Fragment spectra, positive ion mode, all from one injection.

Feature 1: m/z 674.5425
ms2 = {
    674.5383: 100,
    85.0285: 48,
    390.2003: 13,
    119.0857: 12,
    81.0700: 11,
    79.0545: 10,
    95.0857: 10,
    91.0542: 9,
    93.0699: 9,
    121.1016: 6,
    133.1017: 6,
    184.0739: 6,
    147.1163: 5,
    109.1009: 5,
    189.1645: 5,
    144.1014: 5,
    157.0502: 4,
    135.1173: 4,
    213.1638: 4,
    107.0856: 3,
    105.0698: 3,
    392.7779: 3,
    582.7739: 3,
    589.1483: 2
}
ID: Low-mass fragments fit 147.1163 C11H15+, 135.1173 C10H15+, 133.1017 C10H13+, 121.1016 C9H13+, 119.0857 C9H11+, 109.1009 C8H13+, 107.0856 C8H11+, 105.0698 C8H9+, 95.0857 C7H11+, 93.0699 C7H9+, 91.0542 C7H7+, 85.0285 C4H5O2+, 81.0700 C6H9+, 79.0545 C6H7+. Observed at 9.1 min.

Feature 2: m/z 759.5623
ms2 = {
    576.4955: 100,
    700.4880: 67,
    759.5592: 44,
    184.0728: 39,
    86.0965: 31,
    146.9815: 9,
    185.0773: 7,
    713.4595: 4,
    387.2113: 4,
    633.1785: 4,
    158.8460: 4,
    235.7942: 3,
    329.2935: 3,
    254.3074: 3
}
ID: A weak lead: SM 34:0;O4, C39H81N2O8P, [M+Na]+. Confidence 0.66. Observed at 8.7 min.
Peak assignments: 86.0965 C5H12N+; 146.9815 C2H5NaO4P+; 700.4880 C36H72NNaO8P+; 759.5592 precursor

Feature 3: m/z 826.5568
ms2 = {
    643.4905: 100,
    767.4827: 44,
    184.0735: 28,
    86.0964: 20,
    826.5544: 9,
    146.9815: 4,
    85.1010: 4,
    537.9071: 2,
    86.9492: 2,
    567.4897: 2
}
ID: Losses from the precursor: C3H9N to 767.4827. Low-mass fragments fit 86.0964 C5H12N+. Observed at 8.6 min.

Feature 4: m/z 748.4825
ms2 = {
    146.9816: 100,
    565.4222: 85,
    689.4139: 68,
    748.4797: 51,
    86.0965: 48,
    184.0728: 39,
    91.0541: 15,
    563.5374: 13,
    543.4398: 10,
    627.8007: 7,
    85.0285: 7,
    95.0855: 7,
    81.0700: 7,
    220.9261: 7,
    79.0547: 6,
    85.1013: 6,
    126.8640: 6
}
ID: Low-mass fragments fit 95.0855 C7H11+, 91.0541 C7H7+, 86.0965 C5H12N+, 85.1013 C6H13+, 85.0285 C4H5O2+, 81.0700 C6H9+, 79.0547 C6H7+. Observed at 8.9 min.

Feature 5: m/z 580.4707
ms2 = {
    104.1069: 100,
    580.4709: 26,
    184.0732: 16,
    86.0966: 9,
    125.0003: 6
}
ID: C31H67NO6P+; most likely C31H66NO6P as [M+H]+. No structure assigned. Class: Glycerophospholipids. Confidence 0.98. Observed at 8.9 min.
Peak assignments: 86.0966 C5H12N+; 104.1069 C5H14NO+; 125.0003 C2H6O4P+; 580.4709 precursor

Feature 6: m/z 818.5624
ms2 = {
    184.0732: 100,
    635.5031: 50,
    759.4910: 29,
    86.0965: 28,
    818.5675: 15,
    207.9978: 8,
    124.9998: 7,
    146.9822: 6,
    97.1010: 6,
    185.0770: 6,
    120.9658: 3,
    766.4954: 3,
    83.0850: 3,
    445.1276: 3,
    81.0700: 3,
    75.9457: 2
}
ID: Best ion formula, uncertain: C45H82NNaO8P+. This ion alone may not settle the call. Confidence 0.72. Observed at 8.4 min.
Peak assignments: 86.0965 C5H12N+; 97.1010 C7H13+; 146.9822 C2H5NaO4P+; 207.9978 C3H8NNaO6P+; 759.4910 C42H73NaO8P+; 818.5675 precursor

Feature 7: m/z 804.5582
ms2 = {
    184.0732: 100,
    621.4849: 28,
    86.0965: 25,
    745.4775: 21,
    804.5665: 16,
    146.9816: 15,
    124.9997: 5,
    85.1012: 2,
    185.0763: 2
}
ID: Likely the lipid PC 38:7 (C46H78NO8P, [M+H]+). This scan alone may not settle the call. Confidence 0.82. Observed at 8.9 min.
Peak assignments: 86.0965 C5H12N+; 124.9997 C2H6O4P+; 745.4775 C43H70O8P+

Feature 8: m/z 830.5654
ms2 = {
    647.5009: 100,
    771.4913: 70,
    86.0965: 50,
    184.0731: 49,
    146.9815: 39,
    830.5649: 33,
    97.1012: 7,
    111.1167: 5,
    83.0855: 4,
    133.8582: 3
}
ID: C46H82NNaO8P+; most likely C46H82NO8P as [M+Na]+. No structure assigned. Confidence 0.73. Observed at 8.9 min.
Peak assignments: 86.0965 C5H12N+; 97.1012 C7H13+; 111.1167 C8H15+; 146.9815 C2H5NaO4P+; 771.4913 C43H73NaO8P+; 830.5649 precursor

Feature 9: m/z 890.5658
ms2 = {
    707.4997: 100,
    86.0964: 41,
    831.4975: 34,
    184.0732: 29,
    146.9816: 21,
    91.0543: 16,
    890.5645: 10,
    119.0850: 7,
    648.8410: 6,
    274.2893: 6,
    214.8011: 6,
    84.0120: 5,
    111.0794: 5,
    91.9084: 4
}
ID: Low-mass fragments fit 119.0850 C9H11+, 91.0543 C7H7+, 86.0964 C5H12N+. Observed at 9.3 min.

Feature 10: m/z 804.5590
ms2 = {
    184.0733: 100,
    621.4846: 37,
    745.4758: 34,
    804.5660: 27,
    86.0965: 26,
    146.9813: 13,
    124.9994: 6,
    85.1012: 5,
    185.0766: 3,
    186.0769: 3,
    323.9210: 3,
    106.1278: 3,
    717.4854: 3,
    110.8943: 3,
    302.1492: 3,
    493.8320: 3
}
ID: Likely the lipid PC 38:7 (C46H78NO8P, [M+H]+). This scan alone may not settle the call. Confidence 0.87. Observed at 9.1 min.
Peak assignments: 85.1012 C6H13+; 86.0965 C5H12N+; 124.9994 C2H6O4P+; 745.4758 C43H70O8P+

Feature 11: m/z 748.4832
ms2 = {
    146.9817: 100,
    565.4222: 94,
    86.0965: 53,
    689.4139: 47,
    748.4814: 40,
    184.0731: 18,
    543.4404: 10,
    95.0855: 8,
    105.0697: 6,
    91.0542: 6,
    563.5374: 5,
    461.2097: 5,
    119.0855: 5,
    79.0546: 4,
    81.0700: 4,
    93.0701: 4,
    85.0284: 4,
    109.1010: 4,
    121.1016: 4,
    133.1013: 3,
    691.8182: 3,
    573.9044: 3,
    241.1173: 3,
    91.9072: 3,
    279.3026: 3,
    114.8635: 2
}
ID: C40H72NNaO8P+; most likely C40H72NO8P as [M+Na]+. No structure assigned. Class: Glycerophospholipids. Confidence 0.89. Observed at 8.8 min.
Peak assignments: 79.0546 C6H7+; 81.0700 C6H9+; 86.0965 C5H12N+; 91.0542 C7H7+; 95.0855 C7H11+; 105.0697 C8H9+; 119.0855 C9H11+; 146.9817 C2H5NaO4P+; 689.4139 C37H63NaO8P+; 748.4814 precursor

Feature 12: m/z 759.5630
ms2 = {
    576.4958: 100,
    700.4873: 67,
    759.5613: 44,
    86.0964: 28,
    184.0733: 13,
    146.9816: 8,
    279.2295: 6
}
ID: A weak lead: SM 34:0;O4, C39H81N2O8P, [M+Na]+. Confidence 0.66. Observed at 8.8 min.
Peak assignments: 86.0964 C5H12N+; 146.9816 C2H5NaO4P+; 700.4873 C36H72NNaO8P+; 759.5613 precursor

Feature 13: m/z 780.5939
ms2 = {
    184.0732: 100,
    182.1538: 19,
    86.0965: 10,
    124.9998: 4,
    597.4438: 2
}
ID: Best ion formula, uncertain: C45H83NO7P+. This scan alone may not settle the call. Confidence 0.78. Observed at 8.5 min.
Peak assignments: 86.0965 C5H12N+; 182.1538 C11H20NO+

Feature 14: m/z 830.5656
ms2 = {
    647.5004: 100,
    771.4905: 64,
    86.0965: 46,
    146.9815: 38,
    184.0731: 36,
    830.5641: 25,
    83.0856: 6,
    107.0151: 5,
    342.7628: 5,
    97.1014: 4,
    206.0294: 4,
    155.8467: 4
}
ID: C46H82NNaO8P+; most likely C46H82NO8P as [M+Na]+. No structure assigned. Confidence 0.73. Observed at 8.7 min.
Peak assignments: 83.0856 C6H11+; 86.0965 C5H12N+; 97.1014 C7H13+; 146.9815 C2H5NaO4P+; 771.4905 C43H73NaO8P+; 830.5641 precursor

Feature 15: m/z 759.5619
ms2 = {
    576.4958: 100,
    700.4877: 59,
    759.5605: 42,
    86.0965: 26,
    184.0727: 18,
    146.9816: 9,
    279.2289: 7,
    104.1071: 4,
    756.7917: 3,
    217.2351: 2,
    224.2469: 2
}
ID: A weak lead: SM 34:0;O4, C39H81N2O8P, [M+Na]+. Confidence 0.66. Observed at 9.0 min.
Peak assignments: 86.0965 C5H12N+; 146.9816 C2H5NaO4P+; 700.4877 C36H72NNaO8P+; 759.5605 precursor

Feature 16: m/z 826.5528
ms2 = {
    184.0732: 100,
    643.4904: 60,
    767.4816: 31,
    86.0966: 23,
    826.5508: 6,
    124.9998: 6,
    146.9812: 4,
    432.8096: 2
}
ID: Losses from the precursor: C3H9N to 767.4816. Low-mass fragments fit 86.0966 C5H12N+. Observed at 8.7 min.

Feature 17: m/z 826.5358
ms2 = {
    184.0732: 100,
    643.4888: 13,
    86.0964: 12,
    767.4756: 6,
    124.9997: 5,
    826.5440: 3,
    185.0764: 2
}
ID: Best ion formula, uncertain: C46H78NNaO8P+. Class: Glycerophospholipids. This ion alone may not settle the call. Confidence 0.85. Observed at 8.9 min.
Peak assignments: 86.0964 C5H12N+; 826.5440 precursor

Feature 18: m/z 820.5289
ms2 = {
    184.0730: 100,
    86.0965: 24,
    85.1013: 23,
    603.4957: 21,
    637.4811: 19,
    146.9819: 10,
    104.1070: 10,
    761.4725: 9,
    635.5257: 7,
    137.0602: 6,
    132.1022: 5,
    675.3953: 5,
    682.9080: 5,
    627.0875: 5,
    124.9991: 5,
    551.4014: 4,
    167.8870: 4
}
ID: Low-mass fragments fit 104.1070 C5H14NO+, 86.0965 C5H12N+, 85.1013 C6H13+. Observed at 8.9 min.

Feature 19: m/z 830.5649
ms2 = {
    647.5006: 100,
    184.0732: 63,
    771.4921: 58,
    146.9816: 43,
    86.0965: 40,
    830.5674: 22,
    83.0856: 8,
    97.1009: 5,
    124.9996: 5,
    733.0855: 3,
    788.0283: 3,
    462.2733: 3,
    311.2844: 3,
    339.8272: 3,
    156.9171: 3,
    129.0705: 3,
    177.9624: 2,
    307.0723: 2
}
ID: C46H82NNaO8P+; most likely C46H82NO8P as [M+Na]+. No structure assigned. Class: Glycerophospholipids. Confidence 0.72. Observed at 8.9 min.
Peak assignments: 83.0856 C6H11+; 86.0965 C5H12N+; 97.1009 C7H13+; 146.9816 C2H5NaO4P+; 771.4921 C43H73NaO8P+; 830.5674 precursor

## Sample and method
Organism or sample type: Tunicata
Acquired on: 6545 Q-TOF LC/MS
Preparation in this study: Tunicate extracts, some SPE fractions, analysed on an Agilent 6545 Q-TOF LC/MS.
Method: Agilent 6545 Q-TOF LC/MS
Material: tunicate
Dataset: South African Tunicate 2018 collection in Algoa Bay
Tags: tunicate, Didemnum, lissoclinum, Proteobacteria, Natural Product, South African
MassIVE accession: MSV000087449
